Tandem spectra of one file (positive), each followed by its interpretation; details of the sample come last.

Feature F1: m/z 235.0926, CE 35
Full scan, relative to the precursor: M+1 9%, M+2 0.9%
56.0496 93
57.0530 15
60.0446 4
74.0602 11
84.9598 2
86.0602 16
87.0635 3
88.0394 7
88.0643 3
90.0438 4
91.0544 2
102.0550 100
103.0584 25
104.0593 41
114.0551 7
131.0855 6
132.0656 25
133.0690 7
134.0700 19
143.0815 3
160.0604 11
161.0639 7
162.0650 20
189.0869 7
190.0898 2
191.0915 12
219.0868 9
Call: [M+H]+ of C8H14N2O6; best candidate, uncertain: Ethylenediaminetriacetic acid, O=C(O)CNCCN(CC(=O)O)CC(=O)O. Class: Carboxylic acids and derivatives. Confidence 0.61. Eluted at 8.5 min.
Candidates for C8H14N2O6 [M+H]+, with the chance of each: Ethylenediaminetriacetic acid, O=C(O)CNCCN(CC(=O)O)CC(=O)O (0.61) | not listed (0.39)
Peak assignments: 56.0496 C3H6N+ (loss of C5H9NO6) | 74.0602 C3H8NO+ (loss of C5H7NO5) | 86.0602 C4H8NO+ (loss of C4H7NO5) | 88.0394 C3H6NO2+ (loss of C5H9NO4) | 102.0550 C4H8NO2+ (loss of C4H7NO4) | 114.0551 C5H8NO2+ (loss of C3H7NO4) | 132.0656 C5H10NO3+ (loss of C3H5NO3) | 160.0604 C6H10NO4+ (loss of C2H5NO2) | 189.0869 C7H13N2O4+ (loss of CH2O2)

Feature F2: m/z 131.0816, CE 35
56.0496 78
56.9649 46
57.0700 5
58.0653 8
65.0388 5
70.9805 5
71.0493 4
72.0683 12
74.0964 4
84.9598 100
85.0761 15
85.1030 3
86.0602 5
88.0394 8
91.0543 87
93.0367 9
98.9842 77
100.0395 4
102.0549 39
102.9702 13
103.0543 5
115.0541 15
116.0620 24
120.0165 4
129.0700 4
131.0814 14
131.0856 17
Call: C5H11N2O2+; most likely C5H10N2O2 as [M+H]+. No structure assigned. Some main peaks are unassigned, so the spectrum may be mixed. The spectrum may be mixed. Eluted at 8.5 min.

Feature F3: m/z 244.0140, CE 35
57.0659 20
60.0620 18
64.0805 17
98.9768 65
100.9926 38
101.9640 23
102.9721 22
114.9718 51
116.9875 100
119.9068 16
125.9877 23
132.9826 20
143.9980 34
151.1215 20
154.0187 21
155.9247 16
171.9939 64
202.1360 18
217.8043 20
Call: Likely iron adduct ion: FeC7H12N2O4+. Confidence 0.89. Eluted at 8.5 min.

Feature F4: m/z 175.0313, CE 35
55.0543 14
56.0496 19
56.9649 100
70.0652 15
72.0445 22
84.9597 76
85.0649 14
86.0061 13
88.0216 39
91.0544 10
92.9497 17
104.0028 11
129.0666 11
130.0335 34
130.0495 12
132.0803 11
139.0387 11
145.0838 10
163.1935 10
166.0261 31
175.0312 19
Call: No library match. No confident formula. Low-mass fragments fit 130.0495 C5H8NO3+. Eluted at 8.5 min.

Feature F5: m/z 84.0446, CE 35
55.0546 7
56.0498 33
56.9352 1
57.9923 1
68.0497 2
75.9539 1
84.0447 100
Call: C4H6NO+; most likely C4H5NO as [M+H]+. No structure assigned. Confidence 0.73. Eluted at 8.5 min.
Peak assignments: 56.0498 C3H6N+ (loss of CO) | 84.0447 precursor

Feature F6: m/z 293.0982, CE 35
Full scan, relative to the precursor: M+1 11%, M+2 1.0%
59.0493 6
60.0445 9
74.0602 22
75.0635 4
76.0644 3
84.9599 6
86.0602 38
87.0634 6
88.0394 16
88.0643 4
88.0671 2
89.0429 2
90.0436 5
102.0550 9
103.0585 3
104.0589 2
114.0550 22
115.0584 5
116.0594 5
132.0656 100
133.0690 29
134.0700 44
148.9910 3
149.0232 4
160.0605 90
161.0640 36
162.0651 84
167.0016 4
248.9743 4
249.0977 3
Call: Likely EDTA, O=C(O)CN(CCN(CC(=O)O)CC(=O)O)CC(=O)O (C10H16N2O8, [M+H]+). Class: Carboxylic acids and derivatives. Confidence 0.77. Eluted at 8.5 min.
Candidates for C10H16N2O8 [M+H]+, with the chance of each: EDTA, O=C(O)CN(CCN(CC(=O)O)CC(=O)O)CC(=O)O (0.77) | CC(N(CC(=O)O)CC(=O)O)N(CC(=O)O)CC(=O)O (0.03) | not listed (0.20)
Peak assignments: 59.0493 C3H7O+ | 60.0445 C2H6NO+ | 74.0602 C3H8NO+ | 86.0602 C4H8NO+ | 88.0394 C3H6NO2+ | 102.0550 C4H8NO2+ (loss of C6H9NO6) | 114.0550 C5H8NO2+ (loss of C5H9NO6) | 132.0656 C5H10NO3+ (loss of C5H7NO5) | 149.0232 C8H5O3+ (loss of C2H12N2O5) | 160.0605 C6H10NO4+ (piece *CCN(CC(=O)O)CC(=O)O)

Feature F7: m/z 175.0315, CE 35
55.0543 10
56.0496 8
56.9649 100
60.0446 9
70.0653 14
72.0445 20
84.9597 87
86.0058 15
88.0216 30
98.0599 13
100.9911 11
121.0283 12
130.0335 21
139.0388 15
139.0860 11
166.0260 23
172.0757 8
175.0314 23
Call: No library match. No confident formula. Low-mass fragments fit 98.0599 C5H8NO+. Eluted at 8.5 min.

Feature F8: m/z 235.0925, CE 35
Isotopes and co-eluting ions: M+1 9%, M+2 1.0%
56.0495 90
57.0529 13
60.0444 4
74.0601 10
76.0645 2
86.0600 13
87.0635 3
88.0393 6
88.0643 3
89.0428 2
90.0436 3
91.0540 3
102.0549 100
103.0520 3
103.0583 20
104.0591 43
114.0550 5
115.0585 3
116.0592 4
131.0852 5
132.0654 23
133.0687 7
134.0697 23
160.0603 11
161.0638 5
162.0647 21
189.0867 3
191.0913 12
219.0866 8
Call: [M+H]+ of C8H14N2O6; best candidate, uncertain: Ethylenediaminetriacetic acid, O=C(O)CNCCN(CC(=O)O)CC(=O)O. Class: Carboxylic acids and derivatives. Confidence 0.61. Eluted at 8.5 min.
Candidates for C8H14N2O6 [M+H]+, with the chance of each: Ethylenediaminetriacetic acid, O=C(O)CNCCN(CC(=O)O)CC(=O)O (0.61) | not listed (0.39)
Peak assignments: 56.0495 C3H6N+ (loss of C5H9NO6) | 60.0444 C2H6NO+ (loss of C6H9NO5) | 74.0601 C3H8NO+ (loss of C5H7NO5) | 86.0600 C4H8NO+ (loss of C4H7NO5) | 88.0393 C3H6NO2+ (loss of C5H9NO4) | 102.0549 C4H8NO2+ (loss of C4H7NO4) | 114.0550 C5H8NO2+ (loss of C3H7NO4) | 132.0654 C5H10NO3+ (loss of C3H5NO3) | 160.0603 C6H10NO4+ (loss of C2H5NO2)

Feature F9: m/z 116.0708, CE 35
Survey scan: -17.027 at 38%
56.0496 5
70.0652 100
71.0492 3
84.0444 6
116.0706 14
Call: Likely Proline, O=C(O)C1CCCN1 (C5H9NO2, [M+H]+). Class: Carboxylic acids and derivatives. Confidence 0.71. Eluted at 8.5 min.
Candidates for C5H9NO2 [M+H]+, with the chance of each: Proline, O=C(O)C1CCCN1 (0.71) | not listed (0.29)
Peak assignments: 56.0496 C3H6N+ (loss of C2H4O2) | 70.0652 C4H8N+ pyrrolinium (proline/pyrrolidine immonium) | 84.0444 C4H6NO+ (loss of CH4O) | 116.0706 precursor

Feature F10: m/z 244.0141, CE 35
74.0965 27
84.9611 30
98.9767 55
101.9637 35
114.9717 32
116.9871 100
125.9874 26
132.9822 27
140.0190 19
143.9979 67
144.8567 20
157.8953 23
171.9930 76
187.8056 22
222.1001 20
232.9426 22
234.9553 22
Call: Likely iron adduct ion: FeC7H12N2O4+. Confidence 0.89. Eluted at 8.5 min.

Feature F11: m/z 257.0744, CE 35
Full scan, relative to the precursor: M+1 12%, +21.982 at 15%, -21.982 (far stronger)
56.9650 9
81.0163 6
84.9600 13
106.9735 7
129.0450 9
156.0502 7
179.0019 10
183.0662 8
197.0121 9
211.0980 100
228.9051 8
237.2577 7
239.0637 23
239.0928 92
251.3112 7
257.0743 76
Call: Composition C8H14N2NaO6+; not identified further. Another ion of the same compound would help confirm this. Some main peaks are unassigned, so the spectrum may be mixed. Eluted at 8.5 min.

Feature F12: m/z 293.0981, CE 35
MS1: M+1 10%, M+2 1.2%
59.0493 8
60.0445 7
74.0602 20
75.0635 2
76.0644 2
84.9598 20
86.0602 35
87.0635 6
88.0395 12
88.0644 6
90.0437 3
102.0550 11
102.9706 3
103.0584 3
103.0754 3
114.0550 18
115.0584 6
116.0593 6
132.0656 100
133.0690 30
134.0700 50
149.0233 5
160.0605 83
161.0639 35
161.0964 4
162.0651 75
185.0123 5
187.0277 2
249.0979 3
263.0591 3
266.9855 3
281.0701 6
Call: Likely EDTA, O=C(O)CN(CCN(CC(=O)O)CC(=O)O)CC(=O)O (C10H16N2O8, [M+H]+). Class: Carboxylic acids and derivatives. Confidence 0.77. Eluted at 8.5 min.
Candidates for C10H16N2O8 [M+H]+, with the chance of each: EDTA, O=C(O)CN(CCN(CC(=O)O)CC(=O)O)CC(=O)O (0.77) | CC(N(CC(=O)O)CC(=O)O)N(CC(=O)O)CC(=O)O (0.03) | not listed (0.20)
Peak assignments: 59.0493 C3H7O+ | 60.0445 C2H6NO+ | 74.0602 C3H8NO+ | 86.0602 C4H8NO+ | 88.0395 C3H6NO2+ | 102.0550 C4H8NO2+ (loss of C6H9NO6) | 114.0550 C5H8NO2+ (loss of C5H9NO6) | 132.0656 C5H10NO3+ (loss of C5H7NO5) | 149.0233 C8H5O3+ (loss of C2H12N2O5) | 160.0605 C6H10NO4+ (piece *CCN(CC(=O)O)CC(=O)O)

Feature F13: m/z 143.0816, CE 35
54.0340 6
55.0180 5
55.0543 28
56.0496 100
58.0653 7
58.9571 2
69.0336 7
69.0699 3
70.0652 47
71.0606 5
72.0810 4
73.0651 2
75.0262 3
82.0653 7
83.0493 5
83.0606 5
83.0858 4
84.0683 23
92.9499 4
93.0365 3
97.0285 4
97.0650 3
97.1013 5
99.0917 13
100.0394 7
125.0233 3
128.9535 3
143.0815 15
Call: [M+H]+ of C6H10N2O2; a weak lead is 1,5,6,7,8,8a-hexahydro-[1,3]oxazolo[3,4-a]pyrazin-3-one, O=C1OCC2CNCCN12 or something close to it. Confidence 0.52. Eluted at 8.5 min.
Candidates for C6H10N2O2 [M+H]+, with the chance of each: 1,5,6,7,8,8a-hexahydro-[1,3]oxazolo[3,4-a]pyrazin-3-one, O=C1OCC2CNCCN12 (0.21) | not listed (0.79)
Peak assignments: 54.0340 C3H4N+ (loss of C3H7NO2) | 55.0180 C3H3O+ (loss of C3H8N2O) | 55.0543 C4H7+ (loss of C2H4N2O2) | 56.0496 C3H6N+ (loss of C3H5NO2) | 58.0653 C3H8N+ (loss of C3H3NO2) | 69.0336 C4H5O+ (loss of C2H6N2O) | 70.0652 C4H8N+ (loss of C2H3NO2) | 71.0606 C3H7N2+ (loss of C3H4O2) | 82.0653 C5H8N+ (loss of CH3NO2) | 83.0493 C5H7O+ (loss of CH4N2O) | 83.0606 C4H7N2+ (loss of C2H4O2) | 99.0917 C5H11N2+ (loss of CO2) | 100.0394 C4H6NO2+ (loss of C2H5N) | 143.0815 precursor

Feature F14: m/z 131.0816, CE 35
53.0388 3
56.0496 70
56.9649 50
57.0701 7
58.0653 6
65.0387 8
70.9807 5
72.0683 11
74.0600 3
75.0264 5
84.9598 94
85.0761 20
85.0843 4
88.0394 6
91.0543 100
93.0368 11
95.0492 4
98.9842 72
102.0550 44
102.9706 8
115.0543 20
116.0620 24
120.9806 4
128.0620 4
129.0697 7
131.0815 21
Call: C5H11N2O2+; most likely C5H10N2O2 as [M+H]+. No structure assigned. Some main peaks are unassigned, so the spectrum may be mixed. The spectrum may be mixed. Eluted at 8.5 min.

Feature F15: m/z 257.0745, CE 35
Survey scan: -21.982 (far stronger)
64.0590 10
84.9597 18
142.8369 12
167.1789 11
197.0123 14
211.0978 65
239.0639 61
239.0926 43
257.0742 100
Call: Composition C8H14N2NaO6+; not identified further. Another ion of the same compound would help confirm this. Eluted at 8.5 min.

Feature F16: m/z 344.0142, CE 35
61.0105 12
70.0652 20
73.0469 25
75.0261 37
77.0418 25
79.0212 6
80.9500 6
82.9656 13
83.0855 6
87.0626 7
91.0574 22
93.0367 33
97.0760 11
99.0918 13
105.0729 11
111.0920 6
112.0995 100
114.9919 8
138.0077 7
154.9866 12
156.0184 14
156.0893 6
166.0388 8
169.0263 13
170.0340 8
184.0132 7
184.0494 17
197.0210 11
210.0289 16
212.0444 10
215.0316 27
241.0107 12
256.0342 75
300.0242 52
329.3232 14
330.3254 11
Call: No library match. No confident formula. Precursor loses CO2 to 300.0242. Low-mass fragments fit 111.0920 C6H11N2+, 99.0918 C5H11N2+, 97.0760 C5H9N2+, 83.0855 C6H11+, 70.0652 C4H8N+. Often a marker: 70.0652 (proline immonium); isomers are possible. The spectrum may be mixed. Eluted at 8.5 min.

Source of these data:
Mass spectrometer: Thermo Orbitrap ID-X tribrid
Run type: pooled QC
Sample: material: Blood (plasma); chromatography: Reversed phase; Thermo Accucore C18 (100 2.1mm, 2.6um)
Data set: Metabolomics of COVID patients
Accession: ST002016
